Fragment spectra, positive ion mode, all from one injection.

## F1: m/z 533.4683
strong (>30%): 98.984 [H4O4P+]
medium (5-30%): 368.331 282.280 199.135 146.095 83.048 [C5H7O+] 55.054 [C4H7+]
weak (<5%): 100.987 80.974
Which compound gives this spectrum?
Tentatively didecyl undecyl phosphate, CCCCCCCCCCCOP(=O)(OCCCCCCCCCC)OCCCCCCCCCC or a related isomer (C31H65O4P, [M+H]+). This scan alone may not settle the call. (p = 0.50). Observed at 12.4 min.
Candidates for C31H65O4P [M+H]+, with the chance of each: didecyl undecyl phosphate, CCCCCCCCCCCOP(=O)(OCCCCCCCCCC)OCCCCCCCCCC 30%; hentriacontyl dihydrogen phosphate, CCCCCCCCCCCCCCCCCCCCCCCCCCCCCCCOP(=O)(O)O 3%; other 67%

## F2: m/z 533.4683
strong (>30%): 98.983 [H4O4P+] 71.086 [C5H11+] 57.069 [C4H9+]
medium (5-30%): 282.278 281.301 256.278 55.054 [C4H7+]
What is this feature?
Best ion formula, uncertain: C31H66O4P+. (p = 0.58). Observed at 12.5 min.

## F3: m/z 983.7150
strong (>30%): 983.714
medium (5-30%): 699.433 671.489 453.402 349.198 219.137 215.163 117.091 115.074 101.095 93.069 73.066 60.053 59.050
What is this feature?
Fragments with one fitting formula: 117.091 C6H13O2+, 59.050 C3H7O+. Observed at 12.5 min.

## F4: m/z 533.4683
strong (>30%): 98.984 [H4O4P+] 71.086 [C5H11+] 57.070 [C4H9+]
medium (5-30%): 157.101 55.053 [C4H7+]
weak (<5%): 450.399
Best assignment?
Best ion formula, uncertain: C31H66O4P+. Likely class: Organic phosphoric acids and derivatives. (p = 0.64). Observed at 12.4 min.
Candidates for C31H65O4P [M+H]+, with the chance of each: bis(2-ethylhexyl) pentadecyl phosphate, CCCCCCCCCCCCCCCOP(=O)(OCC(CC)CCCC)OCC(CC)CCCC 10%; didecyl undecyl phosphate, CCCCCCCCCCCOP(=O)(OCCCCCCCCCC)OCCCCCCCCCC 9%; didodecyl heptyl phosphate, CCCCCCCCCCCCOP(=O)(OCCCCCCC)OCCCCCCCCCCCC 4%; other 77%

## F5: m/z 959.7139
strong (>30%): 959.709 [C52H99N2O13+ precursor] 704.474 703.477 [C36H67N2O11+] 648.491 647.482 [C34H67N2O9+] 630.477 629.467 394.262 [C25H34N2O2+•] 353.228 [C15H33N2O7+] 336.224 246.041 151.073 131.085 [C10H11+] 95.087
Best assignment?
Tentatively the lipid Hex2Cer 40:3;O2 (C52H95NO13, [M+NH4]+). This scan alone may not settle the call. (p = 0.69). Observed at 12.4 min.

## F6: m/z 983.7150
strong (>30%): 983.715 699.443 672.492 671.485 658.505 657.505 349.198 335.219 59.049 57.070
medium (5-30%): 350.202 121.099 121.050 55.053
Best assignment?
Fragments with one fitting formula: 59.049 C3H7O+, 57.070 C4H9+, 55.053 C4H7+. Observed at 12.5 min.

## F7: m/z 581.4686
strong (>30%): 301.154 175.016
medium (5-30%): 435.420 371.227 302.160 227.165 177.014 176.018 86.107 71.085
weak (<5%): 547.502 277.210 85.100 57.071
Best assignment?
Ion formula C35H66O4P+; adduct and structure open. This scan alone may not settle the call. Observed at 12.4 min.

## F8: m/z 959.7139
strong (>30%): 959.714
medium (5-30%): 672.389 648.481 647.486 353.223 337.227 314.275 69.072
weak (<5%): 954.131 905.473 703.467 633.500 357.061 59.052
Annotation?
Best ion formula, uncertain: C52H99N2O13+. This scan alone may not settle the call. Observed at 12.4 min.

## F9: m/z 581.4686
strong (>30%): 89.059 71.085 [C5H11+] 71.049 [C4H7O+] 57.070 [C4H9+]
medium (5-30%): 203.161 175.014 [C6H8O4P+] 161.130 95.087 85.100 [C6H13+]
What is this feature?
Ion formula C35H66O4P+; adduct and structure open. Likely class: Organic phosphoric acids and derivatives. This scan alone may not settle the call. (p = 0.95). Observed at 12.4 min.

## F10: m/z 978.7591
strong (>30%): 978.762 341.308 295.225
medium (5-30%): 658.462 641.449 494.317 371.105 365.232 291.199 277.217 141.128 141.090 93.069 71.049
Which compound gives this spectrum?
Fragments with one fitting formula: 141.128 C9H17O+, 93.069 C7H9+. Observed at 12.4 min.

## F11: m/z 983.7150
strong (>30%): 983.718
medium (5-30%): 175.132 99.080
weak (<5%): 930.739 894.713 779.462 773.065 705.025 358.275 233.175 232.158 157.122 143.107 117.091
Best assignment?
Fragments with one fitting formula: 143.107 C8H15O2+, 117.091 C6H13O2+. Observed at 12.5 min.

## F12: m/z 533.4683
strong (>30%): 98.984 [H4O4P+] 71.085 [C5H11+]
medium (5-30%): 282.286 85.101 [C6H13+] 84.087 57.069 [C4H9+]
weak (<5%): 324.289
Annotation?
Best ion formula, uncertain: C31H66O4P+. (p = 0.58). Observed at 12.4 min.

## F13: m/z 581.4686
strong (>30%): 301.156 [C15H26O4P+] 175.014
medium (5-30%): 565.536 371.226 328.200 302.159 177.108 89.058 71.085 [C5H11+] 57.070 [C4H9+]
weak (<5%): 565.568 531.625 303.858 179.127
Identity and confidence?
Ion C35H66O4P+, likely [M+H]+ of C35H65O4P; structure open. Likely class: Organic phosphoric acids and derivatives. This scan alone may not settle the call. (p = 0.86). Observed at 12.4 min.

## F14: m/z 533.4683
strong (>30%): 98.983 [H4O4P+] 85.101 [C6H13+]
medium (5-30%): 295.126 282.052 191.873 113.133 [C8H17+] 72.087 71.085 [C5H11+]
weak (<5%): 86.105
What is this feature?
Best ion formula, uncertain: C31H66O4P+. (p = 0.58). Observed at 12.4 min.

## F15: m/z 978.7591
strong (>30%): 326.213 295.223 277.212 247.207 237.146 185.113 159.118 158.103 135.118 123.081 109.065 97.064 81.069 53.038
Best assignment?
Fragments with one fitting formula: 159.118 C12H15+, 109.065 C7H9O+, 81.069 C6H9+, 53.038 C4H5+. Observed at 12.4 min.

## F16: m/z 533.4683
strong (>30%): 98.983 [H4O4P+] 85.101 [C6H13+] 71.085 [C5H11+] 57.070 [C4H9+]
medium (5-30%): 163.109
What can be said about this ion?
Best ion formula, uncertain: C31H66O4P+. (p = 0.58). Observed at 12.4 min.

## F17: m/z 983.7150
strong (>30%): 983.719 [C54H99N2O13+ precursor] 699.443 [C36H63N2O11+] 672.486 [C33H70NO12+] 657.495 [C37H69O9+] 349.197 336.222 335.217 [C15H31N2O6+] 119.083 59.048 57.033 [C3H5O+]
medium (5-30%): 390.248 [C19H36NO7+] 350.200 99.077 93.069 [C7H9+]
Identity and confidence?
Tentatively the lipid Hex2Cer 42:5;O2 (C54H95NO13, [M+NH4]+). (p = 0.58). Observed at 12.5 min.

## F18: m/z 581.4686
strong (>30%): 175.015 [C6H8O4P+]
medium (5-30%): 326.302 273.061 95.086 [C7H11+] 88.075 87.043 86.105 85.101 [C6H13+] 81.068 72.089 71.085 [C5H11+] 59.049 [C3H7O+] 57.069
weak (<5%): 240.231
Best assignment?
Ion C35H66O4P+, likely [M+H]+ of C35H65O4P; structure open. Likely class: Organic phosphoric acids and derivatives. (p = 0.86). Observed at 12.4 min.
Candidates for C35H65O4P [M+H]+, with the chance of each: CCCCCCCCCCCCCCCOP(=O)(OCCCCCCCCCCCCCC)Oc1ccccc1 (in silico) 8%; CCCCCCCCCCCCCCCCOP(=O)(OCCCCCCCCCCCCC)Oc1ccccc1 (in silico) 3%; other 89%

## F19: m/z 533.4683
strong (>30%): 98.983 [H4O4P+] 85.100 71.086 [C5H11+]
medium (5-30%): 86.103 57.069 [C4H9+]
weak (<5%): 294.315 99.117
Annotation?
Best ion formula, uncertain: C31H66O4P+. (p = 0.58). Observed at 12.4 min.

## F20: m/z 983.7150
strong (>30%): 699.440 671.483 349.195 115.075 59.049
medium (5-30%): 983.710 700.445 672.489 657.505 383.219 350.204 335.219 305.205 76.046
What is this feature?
Fragments with one fitting formula: 59.049 C3H7O+. Observed at 12.4 min.

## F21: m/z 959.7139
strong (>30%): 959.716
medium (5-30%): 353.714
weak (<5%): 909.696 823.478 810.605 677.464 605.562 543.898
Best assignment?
Best ion formula, uncertain: C52H99N2O13+. This scan alone may not settle the call. Observed at 12.4 min.

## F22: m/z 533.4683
strong (>30%): 98.985 89.060 85.102 [C6H13+] 71.086 [C5H11+] 57.070 [C4H9+]
medium (5-30%): 119.085 [C9H11+] 80.974 [H2O3P+] 55.054 [C4H7+]
Best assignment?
Best ion formula, uncertain: C31H66O4P+. (p = 0.58). Observed at 12.4 min.

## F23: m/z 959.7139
strong (>30%): 959.714 [C52H99N2O13+ precursor]
medium (5-30%): 705.487 [C36H69N2O11+] 703.467 647.477 631.473 548.356 425.306 [C28H41O3+] 395.259 [C26H35O3+] 369.378 354.225 314.204 [C24H26+•] 224.153 121.104 55.053
Which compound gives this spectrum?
Best ion formula, uncertain: C52H99N2O13+. This scan alone may not settle the call. (p = 0.73). Observed at 12.5 min.

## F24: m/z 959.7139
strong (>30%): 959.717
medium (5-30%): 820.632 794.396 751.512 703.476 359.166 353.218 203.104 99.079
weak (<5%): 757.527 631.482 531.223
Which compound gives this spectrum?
Best ion formula, uncertain: C52H99N2O13+. This scan alone may not settle the call. Observed at 12.5 min.

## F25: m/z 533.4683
strong (>30%): 98.984 [H4O4P+] 57.069 [C4H9+]
medium (5-30%): 256.259 229.219 229.114 215.127 85.101 [C6H13+] 83.085 [C6H11+] 71.086 58.073
weak (<5%): 155.180
Annotation?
Best ion formula, uncertain: C31H66O4P+. (p = 0.58). Observed at 12.4 min.

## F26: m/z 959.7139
strong (>30%): 959.715 [C52H99N2O13+ precursor] 704.471 [C37H68O12+•] 703.475 [C36H67N2O11+] 647.491 630.481 354.234 353.228 [C15H33N2O7+] 277.211 [C13H29N2O4+] 187.942 177.161 163.146 133.101 [C10H13+] 97.066 71.049 [C4H7O+]
Which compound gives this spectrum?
Tentatively the lipid Hex2Cer 40:3;O2 (C52H95NO13, [M+NH4]+). (p = 0.58). Observed at 12.5 min.

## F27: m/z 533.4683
strong (>30%): 57.070 [C4H9+]
medium (5-30%): 107.086 [C8H11+] 98.985 80.971
weak (<5%): 55.054 [C4H7+]
What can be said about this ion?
Best ion formula, uncertain: C33H61N2O3+. (p = 0.51). Observed at 12.5 min.

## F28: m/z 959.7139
strong (>30%): 959.711 [C52H99N2O13+ precursor]
medium (5-30%): 811.624 647.484 [C34H67N2O9+] 397.289 197.081 [C10H13O4+] 111.083
weak (<5%): 856.665 [C49H92O11+•] 825.428 797.651 [C47H89O9+ (C5H10N2O4 lost)] 795.601 197.110
Annotation?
Tentatively the lipid Hex2Cer 40:3;O2 (C52H95NO13, [M+NH4]+). This scan alone may not settle the call. (p = 0.67). Observed at 12.5 min.

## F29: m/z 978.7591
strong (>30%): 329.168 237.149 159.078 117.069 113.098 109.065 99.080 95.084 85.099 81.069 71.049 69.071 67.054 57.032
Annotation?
Fragments with one fitting formula: 117.069 C9H9+, 71.049 C4H7O+, 67.054 C5H7+. Observed at 12.4 min.

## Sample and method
Organism: Tunicata
Acquired on: 6545 Q-TOF LC/MS
Preparation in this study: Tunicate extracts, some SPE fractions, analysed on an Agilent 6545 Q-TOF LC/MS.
Material: tunicate
Method: Agilent 6545 Q-TOF LC/MS
Title: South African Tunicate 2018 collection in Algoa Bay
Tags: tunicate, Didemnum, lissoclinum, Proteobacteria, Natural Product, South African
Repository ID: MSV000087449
